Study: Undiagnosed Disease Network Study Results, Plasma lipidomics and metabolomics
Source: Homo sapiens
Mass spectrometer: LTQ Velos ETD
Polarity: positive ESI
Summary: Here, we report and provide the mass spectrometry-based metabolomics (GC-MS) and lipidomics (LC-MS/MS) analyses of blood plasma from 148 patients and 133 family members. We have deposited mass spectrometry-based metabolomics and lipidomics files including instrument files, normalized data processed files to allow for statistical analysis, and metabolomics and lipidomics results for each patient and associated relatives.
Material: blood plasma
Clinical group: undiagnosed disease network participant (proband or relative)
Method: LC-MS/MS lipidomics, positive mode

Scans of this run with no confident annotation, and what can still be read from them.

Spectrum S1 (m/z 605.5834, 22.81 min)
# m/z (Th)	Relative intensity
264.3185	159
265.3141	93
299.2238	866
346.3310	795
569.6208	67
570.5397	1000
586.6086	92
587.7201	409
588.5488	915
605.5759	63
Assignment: Likely inorganic or metal-containing ion. This scan alone may not settle the call.

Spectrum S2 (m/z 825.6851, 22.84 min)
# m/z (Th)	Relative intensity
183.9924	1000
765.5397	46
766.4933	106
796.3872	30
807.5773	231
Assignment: A weak lead: SM 43:3;O2, C48H93N2O6P, [M+H]+. This scan alone may not settle the call.
Annotated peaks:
- 183.9924 = C7H5O4P+•

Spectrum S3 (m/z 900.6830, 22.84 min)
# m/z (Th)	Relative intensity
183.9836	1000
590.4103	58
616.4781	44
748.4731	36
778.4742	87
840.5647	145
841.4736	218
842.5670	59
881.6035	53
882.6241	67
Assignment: Best ion formula, uncertain: C54H95NO7P+. This scan alone may not settle the call. Some main peaks are unassigned, so the spectrum may be mixed.
